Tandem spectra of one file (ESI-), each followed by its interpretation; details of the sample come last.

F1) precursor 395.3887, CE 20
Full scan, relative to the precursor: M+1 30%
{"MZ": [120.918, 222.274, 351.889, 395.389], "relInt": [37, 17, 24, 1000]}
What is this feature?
Tentative composition C26H51O2-. RT 5.2 min.

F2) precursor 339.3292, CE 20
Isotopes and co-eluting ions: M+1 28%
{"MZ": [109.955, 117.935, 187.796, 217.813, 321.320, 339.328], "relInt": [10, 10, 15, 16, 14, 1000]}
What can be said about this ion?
Tentative composition C22H43O2-. RT 4.6 min.

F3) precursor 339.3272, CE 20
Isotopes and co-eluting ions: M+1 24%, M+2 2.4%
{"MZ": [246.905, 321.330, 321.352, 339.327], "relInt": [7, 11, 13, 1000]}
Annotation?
Tentative composition C22H43O2-. RT 4.6 min.

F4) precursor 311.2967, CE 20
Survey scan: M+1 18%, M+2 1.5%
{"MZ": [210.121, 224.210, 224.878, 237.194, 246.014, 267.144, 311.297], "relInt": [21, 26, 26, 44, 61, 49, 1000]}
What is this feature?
Ion formula C20H39O2-; adduct and structure open. A better scan would help confirm this. RT 4.1 min.

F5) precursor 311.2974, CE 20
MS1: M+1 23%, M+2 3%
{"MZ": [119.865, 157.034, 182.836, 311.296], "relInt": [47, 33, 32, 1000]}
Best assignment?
Ion formula C20H39O2-; adduct and structure open. A better scan would help confirm this. RT 4.3 min.

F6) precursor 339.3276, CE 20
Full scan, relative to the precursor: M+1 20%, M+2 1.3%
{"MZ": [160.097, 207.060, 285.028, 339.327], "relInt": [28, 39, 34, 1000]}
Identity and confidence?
Tentative composition C22H43O2-. RT 4.8 min.

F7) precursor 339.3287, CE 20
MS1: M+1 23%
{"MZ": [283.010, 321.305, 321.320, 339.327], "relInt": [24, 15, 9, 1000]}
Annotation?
Tentative composition C22H43O2-. RT 4.7 min.

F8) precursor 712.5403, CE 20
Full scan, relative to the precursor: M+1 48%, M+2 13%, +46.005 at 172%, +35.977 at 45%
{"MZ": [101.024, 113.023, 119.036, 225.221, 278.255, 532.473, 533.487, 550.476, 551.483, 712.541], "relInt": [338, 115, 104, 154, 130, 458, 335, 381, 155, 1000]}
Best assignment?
Probably HexCer 34:2;O3, C40H75NO9, as [M-H]-. RT 3.8 min.
Fragment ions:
101.024: C4H5O3-
113.023: C5H5O3-
119.036: C4H7O4-
225.221: C15H29O-
532.473: C34H62NO3-
551.483: C38H63O2-
712.541: C40H74NO9- (precursor)

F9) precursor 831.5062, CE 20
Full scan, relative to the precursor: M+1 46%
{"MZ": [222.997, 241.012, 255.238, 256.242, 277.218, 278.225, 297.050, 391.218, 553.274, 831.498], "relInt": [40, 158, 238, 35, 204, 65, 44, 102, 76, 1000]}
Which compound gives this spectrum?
Ion formula C43H76O13P-; adduct and structure open. Likely class: Glycerophospholipids. RT 3.6 min.
Fragment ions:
241.012: C6H10O8P-
277.218: C18H29O2-
553.274: C25H46O11P-
831.498: C43H76O13P- (precursor)

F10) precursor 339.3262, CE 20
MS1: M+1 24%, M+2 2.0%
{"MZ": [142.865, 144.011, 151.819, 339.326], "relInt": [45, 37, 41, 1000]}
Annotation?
Tentative composition C22H43O2-. RT 4.8 min.

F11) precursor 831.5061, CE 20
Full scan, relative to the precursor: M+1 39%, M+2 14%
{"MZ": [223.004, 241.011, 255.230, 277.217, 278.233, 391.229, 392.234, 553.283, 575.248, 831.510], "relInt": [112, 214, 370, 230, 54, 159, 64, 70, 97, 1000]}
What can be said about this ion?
Ion formula C43H76O13P-; adduct and structure open. Likely class: Glycerophospholipids. RT 3.5 min.
Fragment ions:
241.011: C6H10O8P-
277.217: C18H29O2-
831.510: C43H76O13P- (precursor)

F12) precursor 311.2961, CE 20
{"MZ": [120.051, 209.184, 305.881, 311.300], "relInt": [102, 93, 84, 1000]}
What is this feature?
Tentative composition C20H39O2-. RT 4.2 min.

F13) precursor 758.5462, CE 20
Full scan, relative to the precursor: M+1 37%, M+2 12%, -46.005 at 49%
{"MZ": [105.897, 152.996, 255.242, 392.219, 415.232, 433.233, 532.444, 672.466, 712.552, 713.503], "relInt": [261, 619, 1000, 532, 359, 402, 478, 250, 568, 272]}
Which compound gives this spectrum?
Tentative composition C41H76NO11-. Another ion of the same compound would help confirm this. RT 3.8 min.
Fragment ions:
532.444: C33H58NO4-
672.466: C36H66NO10- (loss of C5H10O)

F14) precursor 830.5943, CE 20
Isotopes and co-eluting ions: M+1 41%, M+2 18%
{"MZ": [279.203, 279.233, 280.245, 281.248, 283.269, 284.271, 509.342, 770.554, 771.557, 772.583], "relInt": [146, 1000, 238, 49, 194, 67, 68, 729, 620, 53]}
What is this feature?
A weak lead: PC 36:2, C44H84NO8P, [M+HCOO]-. RT 4.6 min.
Fragment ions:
279.233: C18H31O2-
509.342: C29H50O5P-
771.557: C43H80O9P- (loss of C2H5NO)
772.583: C43H83NO8P- (loss of C2H2O2)

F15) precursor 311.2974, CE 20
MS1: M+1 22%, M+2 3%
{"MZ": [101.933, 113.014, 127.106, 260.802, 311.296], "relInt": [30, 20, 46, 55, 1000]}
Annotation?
Ion formula C20H39O2-; adduct and structure open. A better scan would help confirm this. RT 4.1 min.

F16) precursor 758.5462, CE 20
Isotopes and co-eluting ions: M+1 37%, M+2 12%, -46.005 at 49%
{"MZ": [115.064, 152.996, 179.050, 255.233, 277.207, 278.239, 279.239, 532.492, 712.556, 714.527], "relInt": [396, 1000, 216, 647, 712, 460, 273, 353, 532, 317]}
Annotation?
Ion formula C41H76NO11-; adduct and structure open. Likely class: Sphingolipids. A better scan would help confirm this. RT 3.8 min.
Fragment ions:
179.050: C13H7O-
255.233: C16H31O2-

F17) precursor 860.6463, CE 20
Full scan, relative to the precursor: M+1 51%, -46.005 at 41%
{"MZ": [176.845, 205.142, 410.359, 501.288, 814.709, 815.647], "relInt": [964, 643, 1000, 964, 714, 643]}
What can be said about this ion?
Tentative composition C47H90NO12-. RT 4.8 min.
Fragment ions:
501.288: C22H45O12-

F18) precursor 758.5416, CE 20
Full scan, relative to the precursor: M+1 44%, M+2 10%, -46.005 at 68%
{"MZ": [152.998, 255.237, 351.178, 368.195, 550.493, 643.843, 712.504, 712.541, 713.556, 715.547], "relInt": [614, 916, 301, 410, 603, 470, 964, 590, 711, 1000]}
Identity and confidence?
Ion formula C41H76NO11-; adduct and structure open. A better scan would help confirm this. Some main peaks are unassigned, so the spectrum may be mixed. RT 3.8 min.

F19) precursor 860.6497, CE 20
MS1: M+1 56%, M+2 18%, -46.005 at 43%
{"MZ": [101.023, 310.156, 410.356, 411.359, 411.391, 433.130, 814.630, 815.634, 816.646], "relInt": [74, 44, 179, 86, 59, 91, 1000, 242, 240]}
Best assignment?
Ion formula C47H90NO12-; adduct and structure open. Some main peaks are unassigned, so the spectrum may be mixed. RT 4.8 min.

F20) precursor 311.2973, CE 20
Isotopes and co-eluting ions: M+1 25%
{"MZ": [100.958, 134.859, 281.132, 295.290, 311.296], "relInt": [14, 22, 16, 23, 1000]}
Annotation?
Ion formula C20H39O2-; adduct and structure open. A better scan would help confirm this. RT 4.1 min.

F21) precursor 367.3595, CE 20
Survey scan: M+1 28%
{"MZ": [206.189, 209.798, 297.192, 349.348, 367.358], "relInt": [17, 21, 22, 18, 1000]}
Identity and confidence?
Tentative composition C24H47O2-. RT 5.0 min.

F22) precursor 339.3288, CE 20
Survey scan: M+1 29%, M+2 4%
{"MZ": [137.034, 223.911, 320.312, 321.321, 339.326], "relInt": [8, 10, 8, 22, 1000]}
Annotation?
Tentative composition C22H43O2-. RT 4.5 min.
Fragment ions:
321.321: C22H41O- (loss of H2O)
339.326: C22H43O2- (precursor)
Possible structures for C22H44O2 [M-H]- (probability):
behenic-acid, CCCCCCCCCCCCCCCCCCCCCC(=O)O 34%
something else 66%

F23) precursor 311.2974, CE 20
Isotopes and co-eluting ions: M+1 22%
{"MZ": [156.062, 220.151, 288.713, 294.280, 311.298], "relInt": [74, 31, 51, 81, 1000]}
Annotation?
Tentative composition C20H39O2-. RT 4.3 min.

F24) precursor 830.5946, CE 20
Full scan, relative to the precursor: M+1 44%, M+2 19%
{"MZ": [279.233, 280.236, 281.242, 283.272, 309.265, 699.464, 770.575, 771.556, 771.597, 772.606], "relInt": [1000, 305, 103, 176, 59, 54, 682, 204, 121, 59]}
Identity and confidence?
A weak lead: PC 36:2, C44H84NO8P, [M+HCOO]-. A better scan would help confirm this. RT 4.7 min.
Fragment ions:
279.233: C18H31O2-
699.464: C38H68O9P-
770.575: C43H81NO8P- (loss of C2H4O2)
771.556: C43H80O9P- (loss of C2H5NO)

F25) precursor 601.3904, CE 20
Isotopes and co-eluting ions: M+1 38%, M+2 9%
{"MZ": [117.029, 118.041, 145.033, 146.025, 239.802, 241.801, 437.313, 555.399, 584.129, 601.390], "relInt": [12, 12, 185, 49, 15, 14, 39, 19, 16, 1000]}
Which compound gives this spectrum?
Tentative composition C39H53O5-. A better scan would help confirm this. RT 2.9 min.

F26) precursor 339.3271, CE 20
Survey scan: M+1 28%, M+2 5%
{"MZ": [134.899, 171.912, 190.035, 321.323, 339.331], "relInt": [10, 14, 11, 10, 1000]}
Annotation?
Tentative composition C22H43O2-. RT 4.7 min.

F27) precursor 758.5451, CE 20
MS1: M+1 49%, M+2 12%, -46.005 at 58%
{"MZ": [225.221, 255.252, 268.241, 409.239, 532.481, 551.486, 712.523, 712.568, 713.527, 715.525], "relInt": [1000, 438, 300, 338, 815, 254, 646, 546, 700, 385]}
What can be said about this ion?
Tentative composition C41H76NO11-. Another ion of the same compound would help confirm this. RT 3.8 min.
Fragment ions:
225.221: C15H29O-
409.239: C26H33O4-
551.486: C38H63O2-
713.527: C40H73O10- (loss of CH3NO)

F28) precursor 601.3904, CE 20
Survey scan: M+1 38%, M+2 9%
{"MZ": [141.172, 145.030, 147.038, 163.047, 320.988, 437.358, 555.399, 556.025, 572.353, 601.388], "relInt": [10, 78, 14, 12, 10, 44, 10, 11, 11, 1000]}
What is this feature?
Tentative composition C39H53O5-. A better scan would help confirm this. RT 2.9 min.

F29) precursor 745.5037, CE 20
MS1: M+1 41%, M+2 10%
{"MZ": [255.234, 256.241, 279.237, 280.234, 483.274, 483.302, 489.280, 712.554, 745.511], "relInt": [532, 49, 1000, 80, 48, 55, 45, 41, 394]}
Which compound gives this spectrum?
Ion formula C40H74O10P-; adduct and structure open. Some main peaks are unassigned, so the spectrum may be mixed. RT 3.8 min.

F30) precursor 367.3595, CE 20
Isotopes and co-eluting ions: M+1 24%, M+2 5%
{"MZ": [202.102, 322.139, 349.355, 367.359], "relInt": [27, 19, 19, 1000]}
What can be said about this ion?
Tentative composition C24H47O2-. RT 5.1 min.

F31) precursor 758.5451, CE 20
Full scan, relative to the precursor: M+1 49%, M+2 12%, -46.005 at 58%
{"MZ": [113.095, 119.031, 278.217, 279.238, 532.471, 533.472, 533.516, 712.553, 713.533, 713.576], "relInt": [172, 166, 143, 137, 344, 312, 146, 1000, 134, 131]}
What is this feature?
Tentative composition C41H76NO11-. Another ion of the same compound would help confirm this. RT 3.8 min.

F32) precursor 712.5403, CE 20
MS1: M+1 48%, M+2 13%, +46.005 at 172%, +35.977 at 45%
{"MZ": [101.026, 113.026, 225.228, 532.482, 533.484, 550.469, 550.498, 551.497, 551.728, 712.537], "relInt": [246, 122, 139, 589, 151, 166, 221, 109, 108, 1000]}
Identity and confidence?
Probably HexCer 34:2;O3, C40H75NO9, as [M-H]-. RT 3.8 min.
Fragment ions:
101.026: C4H5O3-
113.026: C5H5O3-
550.498: C38H64NO-
712.537: C40H74NO9- (precursor)

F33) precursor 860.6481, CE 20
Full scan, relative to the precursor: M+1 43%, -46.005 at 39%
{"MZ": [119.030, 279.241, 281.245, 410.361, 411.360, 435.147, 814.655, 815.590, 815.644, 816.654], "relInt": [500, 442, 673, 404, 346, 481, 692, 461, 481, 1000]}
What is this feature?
Tentative composition C47H90NO12-. RT 4.8 min.

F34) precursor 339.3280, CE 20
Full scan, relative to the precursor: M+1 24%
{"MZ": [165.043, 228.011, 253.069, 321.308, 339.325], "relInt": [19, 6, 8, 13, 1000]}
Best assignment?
Tentative composition C22H43O2-. RT 4.7 min.

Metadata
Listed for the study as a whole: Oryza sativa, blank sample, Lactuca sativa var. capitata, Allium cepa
Acquired on: Waters Xevo G2 Q-Tof
Sample metadata: organism: Malus domestica; tissue: pericarp
Title: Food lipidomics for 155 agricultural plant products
